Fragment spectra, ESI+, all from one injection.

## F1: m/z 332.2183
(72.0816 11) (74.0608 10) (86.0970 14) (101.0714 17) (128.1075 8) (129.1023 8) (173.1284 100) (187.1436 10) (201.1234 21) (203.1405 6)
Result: C15H30N3O5+; most likely C15H29N3O5 as [M+H]+. No structure assigned. Likely class: Carboxylic acids and derivatives. Retention 121 s.
Assigned peaks: 72.0816: C4H10N+; 74.0608: C3H8NO+; 86.0970: C5H12N+; 101.0714: C4H9N2O+; 128.1075: C7H14NO+; 129.1023: C6H13N2O+; 173.1284: C8H17N2O2+; 187.1436: C9H19N2O2+; 201.1234: C9H17N2O3+
Chance of each structure for C15H29N3O5 [M+H]+: Thr-Val-Leu, CC(C)CC(NC(=O)C(NC(=O)C(N)C(C)O)C(C)C)C(=O)O: 0.21; Thr-Val-Ile, CCC(C)C(NC(=O)C(NC(=O)C(N)C(C)O)C(C)C)C(=O)O: 0.09; not listed: 0.70

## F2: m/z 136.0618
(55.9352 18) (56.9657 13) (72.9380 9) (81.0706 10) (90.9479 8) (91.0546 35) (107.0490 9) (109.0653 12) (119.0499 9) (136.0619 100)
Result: Tentative composition C5H6N5+. A better scan would help confirm this. Retention 55 s.

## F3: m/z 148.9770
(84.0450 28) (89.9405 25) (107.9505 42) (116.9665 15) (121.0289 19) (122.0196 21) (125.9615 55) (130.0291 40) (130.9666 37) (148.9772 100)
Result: Reads as iron adduct ion (FeC2H7NO3+). Retention 121 s.

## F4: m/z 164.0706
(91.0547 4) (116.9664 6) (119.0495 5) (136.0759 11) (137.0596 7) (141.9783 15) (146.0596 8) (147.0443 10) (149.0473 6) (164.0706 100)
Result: Composition C9H10NO2+; not identified further. Retention 72 s.
Assigned peaks: 91.0547: C7H7+ (C2H3NO2 lost); 119.0495: C8H7O+ (CH3NO lost); 136.0759: C8H10NO+ (CO lost); 137.0596: C8H9O2+ (HCN lost); 146.0596: C9H8NO+ (H2O lost); 147.0443: C9H7O2+ (NH3 lost); 149.0473: C8H7NO2+•; 164.0706: C9H10NO2+ (precursor)

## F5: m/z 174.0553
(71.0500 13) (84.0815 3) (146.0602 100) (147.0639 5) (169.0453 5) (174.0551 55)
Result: Tentatively 2-quinolinecarboxylic acid, O=C(O)c1ccc2ccccc2n1 (C10H7NO2, [M+H]+). Retention 65 s.
Assigned peaks: 146.0602: C9H8NO+ (CO lost); 174.0551: C10H8NO2+ (precursor)
Chance of each structure for C10H7NO2 [M+H]+: 2-quinolinecarboxylic acid, O=C(O)c1ccc2ccccc2n1: 0.62; not listed: 0.38

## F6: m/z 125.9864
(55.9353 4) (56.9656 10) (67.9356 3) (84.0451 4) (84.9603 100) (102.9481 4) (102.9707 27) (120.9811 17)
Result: Reads as calcium adduct ion (CaC3H4NO2+). Retention 95 s.

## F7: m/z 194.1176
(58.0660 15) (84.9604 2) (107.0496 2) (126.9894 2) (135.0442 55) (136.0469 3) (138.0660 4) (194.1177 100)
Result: Tentatively (4-carboxyphenyl)methyl-trimethylazanium, C[N+](C)(C)Cc1ccc(C(=O)O)cc1 (C11H16NO2, [M]+). Retention 124 s.
Assigned peaks: 58.0660: C3H8N+; 135.0442: C8H7O2+ (C3H9N lost); 194.1177: C11H16NO2+ (precursor)
Chance of each structure for C11H16NO2 [M]+: (4-carboxyphenyl)methyl-trimethylazanium, C[N+](C)(C)Cc1ccc(C(=O)O)cc1: 0.57; (3-carboxyphenyl)methyl-trimethylazanium, C[N+](C)(C)Cc1cccc(C(=O)O)c1: 0.06; not listed: 0.37

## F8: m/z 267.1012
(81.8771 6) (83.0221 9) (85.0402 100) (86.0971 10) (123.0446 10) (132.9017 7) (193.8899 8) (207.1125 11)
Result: Low-mass fragments fit 123.0446 C7H7O2+, 86.0971 C5H12N+, 85.0402 C3H5N2O+. Retention 125 s.

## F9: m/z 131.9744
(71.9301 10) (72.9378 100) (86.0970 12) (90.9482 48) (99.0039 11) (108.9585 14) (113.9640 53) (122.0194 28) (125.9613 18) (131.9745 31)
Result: Reads as inorganic or metal-containing ion. Retention 101 s.

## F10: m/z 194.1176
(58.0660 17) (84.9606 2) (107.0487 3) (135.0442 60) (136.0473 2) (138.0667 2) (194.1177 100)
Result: Tentatively (4-carboxyphenyl)methyl-trimethylazanium, C[N+](C)(C)Cc1ccc(C(=O)O)cc1 (C11H16NO2, [M]+). Retention 64 s.
Assigned peaks: 58.0660: C3H8N+; 107.0487: C7H7O+ (C4H9NO lost); 135.0442: C8H7O2+ (C3H9N lost); 194.1177: C11H16NO2+ (precursor)
Chance of each structure for C11H16NO2 [M]+: (4-carboxyphenyl)methyl-trimethylazanium, C[N+](C)(C)Cc1ccc(C(=O)O)cc1: 0.57; (3-carboxyphenyl)methyl-trimethylazanium, C[N+](C)(C)Cc1cccc(C(=O)O)c1: 0.06; not listed: 0.37

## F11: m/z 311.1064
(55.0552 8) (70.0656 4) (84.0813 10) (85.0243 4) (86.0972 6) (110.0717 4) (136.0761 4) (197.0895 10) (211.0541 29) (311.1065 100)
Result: Low-mass fragments fit 136.0761 C8H10NO+, 110.0717 C5H8N3+, 86.0972 C5H12N+, 84.0813 C5H10N+, 70.0656 C4H8N+. Retention 126 s.

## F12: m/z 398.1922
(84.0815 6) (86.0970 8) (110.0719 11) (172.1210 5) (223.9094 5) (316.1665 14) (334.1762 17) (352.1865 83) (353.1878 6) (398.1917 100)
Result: Tentative composition C18H28N3O7+. A better scan would help confirm this. Retention 130 s.
Assigned peaks: 84.0815: C5H10N+; 86.0970: C5H12N+; 110.0719: C5H8N3+; 316.1665: C17H22N3O3+ (CH6O4 lost); 334.1762: C17H24N3O4+ (CH2O2 + H2O lost); 352.1865: C17H26N3O5+ (CH2O2 lost); 398.1917: C18H28N3O7+ (precursor)

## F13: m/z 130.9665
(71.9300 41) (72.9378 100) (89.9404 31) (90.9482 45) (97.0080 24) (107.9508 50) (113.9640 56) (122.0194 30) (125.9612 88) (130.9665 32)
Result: Reads as iron adduct ion (FeC2H5NO2+). Retention 118 s.

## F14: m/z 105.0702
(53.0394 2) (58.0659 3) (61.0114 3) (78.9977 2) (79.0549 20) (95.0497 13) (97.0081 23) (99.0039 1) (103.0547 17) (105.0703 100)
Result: Composition C8H9+; not identified further. Retention 38 s.

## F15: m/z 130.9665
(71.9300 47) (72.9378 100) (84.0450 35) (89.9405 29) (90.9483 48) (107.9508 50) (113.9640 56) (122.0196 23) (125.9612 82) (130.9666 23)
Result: Reads as iron adduct ion (FeC2H5NO2+). Retention 55 s.

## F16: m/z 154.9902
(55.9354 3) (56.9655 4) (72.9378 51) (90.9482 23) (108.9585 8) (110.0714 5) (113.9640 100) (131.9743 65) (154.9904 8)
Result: Reads as inorganic or metal-containing ion. Retention 114 s.

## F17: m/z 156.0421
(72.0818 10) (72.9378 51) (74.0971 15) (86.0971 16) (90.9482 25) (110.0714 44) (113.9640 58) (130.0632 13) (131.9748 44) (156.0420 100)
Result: Not annotated. Retention 42 s.

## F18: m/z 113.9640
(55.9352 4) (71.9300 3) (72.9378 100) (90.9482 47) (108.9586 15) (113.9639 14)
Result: Reads as iron adduct ion (FeC2H4NO+). Retention 98 s.

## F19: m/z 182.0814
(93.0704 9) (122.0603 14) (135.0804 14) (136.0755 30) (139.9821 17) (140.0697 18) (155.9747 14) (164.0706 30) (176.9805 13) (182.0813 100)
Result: C9H12NO3+; most likely C9H11NO3 as [M+H]+. No structure assigned. A better scan would help confirm this. Retention 130 s.
Assigned peaks: 93.0704: C7H9+ (C2H3NO3 lost); 122.0603: C7H8NO+ (C2H4O2 lost); 136.0755: C8H10NO+ (CH2O2 lost); 164.0706: C9H10NO2+ (H2O lost); 182.0813: C9H12NO3+ (precursor)

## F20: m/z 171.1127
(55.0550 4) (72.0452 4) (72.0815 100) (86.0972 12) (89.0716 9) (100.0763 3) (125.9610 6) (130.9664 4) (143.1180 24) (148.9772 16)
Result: C8H15N2O2+; most likely C8H14N2O2 as [M+H]+. No structure assigned. Retention 125 s.
Assigned peaks: 72.0815: C4H10N+ (C4H5NO2 lost); 86.0972: C5H12N+ (C3H3NO2 lost); 89.0716: C3H9N2O+ (C5H6O lost); 143.1180: C7H15N2O+ (CO lost)
Chance of each structure for C8H14N2O2 [M+H]+: 2-methyl-5-propan-2-yl-2,5-dihydropyrazine-3,6-diol, CC1N=C(O)C(C(C)C)N=C1O: 0.10; 3-(2-methylpropyl)piperazine-2,5-dione, CC(C)CC1NC(=O)CNC1=O: 0.04; not listed: 0.86

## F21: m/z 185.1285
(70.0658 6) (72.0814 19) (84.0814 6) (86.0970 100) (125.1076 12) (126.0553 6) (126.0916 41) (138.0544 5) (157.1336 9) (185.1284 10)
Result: C9H17N2O2+; most likely C9H16N2O2 as [M+H]+. No structure assigned. Retention 36 s.
Assigned peaks: 70.0658: C4H8N+; 72.0814: C4H10N+; 84.0814: C5H10N+; 86.0970: C5H12N+ (C4H5NO2 lost); 125.1076: C7H13N2+ (C2H4O2 lost); 126.0553: C6H8NO2+ (C3H9N lost); 126.0916: C7H12NO+ (C2H5NO lost); 157.1336: C8H17N2O+ (CO lost); 185.1284: C9H17N2O2+ (precursor)
Chance of each structure for C9H16N2O2 [M+H]+: N-[3-(2-oxopyrrolidin-1-yl)propyl]acetamide, CC(=O)NCCCN1CCCC1=O: 0.25; N-(4-acetamidobutyl)prop-2-enamide, C=CC(=O)NCCCCNC(C)=O (in silico): 0.03; not listed: 0.72

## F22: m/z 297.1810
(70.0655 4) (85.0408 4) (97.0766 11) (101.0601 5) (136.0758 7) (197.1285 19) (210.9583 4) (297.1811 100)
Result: Tentative composition C15H25N2O4+. A better scan would help confirm this. Retention 123 s.
Assigned peaks: 70.0655: C4H8N+; 85.0408: C3H5N2O+; 97.0766: C5H9N2+; 101.0601: C5H9O2+; 136.0758: C8H10NO+; 197.1285: C10H17N2O2+; 297.1811: C15H25N2O4+ (precursor)

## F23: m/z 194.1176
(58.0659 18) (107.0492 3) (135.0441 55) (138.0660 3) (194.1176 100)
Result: Tentatively (4-carboxyphenyl)methyl-trimethylazanium, C[N+](C)(C)Cc1ccc(C(=O)O)cc1 (C11H16NO2, [M]+). Retention 94 s.
Assigned peaks: 58.0659: C3H8N+; 107.0492: C7H7O+ (C4H9NO lost); 135.0441: C8H7O2+ (C3H9N lost); 194.1176: C11H16NO2+ (precursor)
Chance of each structure for C11H16NO2 [M]+: (4-carboxyphenyl)methyl-trimethylazanium, C[N+](C)(C)Cc1ccc(C(=O)O)cc1: 0.57; (3-carboxyphenyl)methyl-trimethylazanium, C[N+](C)(C)Cc1cccc(C(=O)O)c1: 0.06; not listed: 0.37

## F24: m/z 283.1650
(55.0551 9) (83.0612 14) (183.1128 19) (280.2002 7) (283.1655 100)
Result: Tentative composition C14H23N2O4+. Another ion of the same compound would help confirm this. Retention 53 s.
Assigned peaks: 55.0551: C4H7+; 83.0612: C4H7N2+; 183.1128: C9H15N2O2+; 283.1655: C14H23N2O4+ (precursor)

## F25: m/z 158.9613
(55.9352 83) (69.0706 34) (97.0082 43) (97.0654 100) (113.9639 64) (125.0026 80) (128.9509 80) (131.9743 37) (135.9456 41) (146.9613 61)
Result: Reads as inorganic or metal-containing ion. Retention 117 s.

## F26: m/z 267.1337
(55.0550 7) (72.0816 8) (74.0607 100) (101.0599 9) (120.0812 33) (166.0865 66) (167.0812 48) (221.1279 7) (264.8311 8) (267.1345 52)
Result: Tentatively H-Thr-Phe-OH, CC(O)C(N)C(=O)NC(Cc1ccccc1)C(=O)O or a related isomer (C13H18N2O4, [M+H]+). Likely class: Carboxylic acids and derivatives. Retention 56 s.
Assigned peaks: 55.0550: C4H7+; 72.0816: C4H10N+; 74.0607: C3H8NO+; 101.0599: C5H9O2+; 120.0812: C8H10N+; 166.0865: C9H12NO2+; 167.0812: C8H11N2O2+; 267.1345: C13H19N2O4+ (precursor)
Chance of each structure for C13H18N2O4 [M+H]+: H-Thr-Phe-OH, CC(O)C(N)C(=O)NC(Cc1ccccc1)C(=O)O: 0.65; not listed: 0.35

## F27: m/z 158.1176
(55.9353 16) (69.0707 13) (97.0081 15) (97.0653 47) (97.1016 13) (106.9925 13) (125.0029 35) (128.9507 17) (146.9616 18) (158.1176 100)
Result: Composition C8H16NO2+; not identified further. A better scan would help confirm this. Retention 120 s.

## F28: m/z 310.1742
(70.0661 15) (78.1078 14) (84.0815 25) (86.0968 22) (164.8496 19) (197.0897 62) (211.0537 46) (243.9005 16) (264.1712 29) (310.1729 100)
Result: C13H25N3NaO4+; most likely C13H25N3O4 as [M+Na]+. No structure assigned. A better scan would help confirm this. Retention 126 s.
Assigned peaks: 70.0661: C4H8N+; 84.0815: C5H10N+; 86.0968: C5H12N+; 197.0897: C7H14N2NaO3+; 310.1729: C13H25N3NaO4+ (precursor)

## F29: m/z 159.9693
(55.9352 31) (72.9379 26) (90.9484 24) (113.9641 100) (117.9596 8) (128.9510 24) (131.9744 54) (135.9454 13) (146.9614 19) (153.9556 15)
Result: Reads as inorganic or metal-containing ion. Retention 73 s.

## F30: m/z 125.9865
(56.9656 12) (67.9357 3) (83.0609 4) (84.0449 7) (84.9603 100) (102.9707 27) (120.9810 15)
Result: Reads as calcium adduct ion (CaC3H4NO2+). Retention 126 s.

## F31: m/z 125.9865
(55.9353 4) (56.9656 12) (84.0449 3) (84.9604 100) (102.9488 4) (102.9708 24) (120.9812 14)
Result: Reads as calcium adduct ion (CaC3H4NO2+). Retention 65 s.

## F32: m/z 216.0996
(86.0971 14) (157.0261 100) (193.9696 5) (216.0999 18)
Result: C11H15NNaO2+; most likely C11H15NO2 as [M+Na]+. No structure assigned. Retention 111 s.
Assigned peaks: 86.0971: C5H12N+; 157.0261: C8H6NaO2+ (C3H9N lost); 216.0999: C11H15NNaO2+ (precursor)

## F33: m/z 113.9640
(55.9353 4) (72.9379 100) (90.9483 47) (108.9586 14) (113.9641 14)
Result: Reads as iron adduct ion (FeC2H4NO+). Retention 66 s.

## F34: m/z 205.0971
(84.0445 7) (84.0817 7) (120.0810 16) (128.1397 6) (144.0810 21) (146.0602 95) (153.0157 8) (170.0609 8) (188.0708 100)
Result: [M+H]+ of C11H12N2O2, probably Tryptophan, NC(Cc1c[nH]c2ccccc12)C(=O)O. Likely class: Indoles and derivatives. Retention 47 s.
Assigned peaks: 84.0445: C4H6NO+; 84.0817: C5H10N+; 120.0810: C8H10N+ (C3H3NO2 lost); 144.0810: C10H10N+ (CH3NO2 lost); 146.0602: C9H8NO+ (C2H5NO lost); 170.0609: C11H8NO+ (H2O + NH3 lost); 188.0708: C11H10NO2+ (NH3 lost)
Chance of each structure for C11H12N2O2 [M+H]+: Tryptophan, NC(Cc1c[nH]c2ccccc12)C(=O)O: 0.81; not listed: 0.19

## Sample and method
Organism or sample type: Rattus norvegicus
Instrument: Q Exactive
Sample metadata: strain: Sprague Dawley; time: time point 2; latitude and longitude as deposited: 42.06 N, 87.67 W; material: feces; extract: methanol-water methanol-water (1:1); method: C18 reverse phase, positive mode, Q Exactive; treatment: control diet
Project: ONR Primary - Stool and Plasma
Keywords: ONR, GNPS, Metabolomics, Rat, Feces, Blood
Accession: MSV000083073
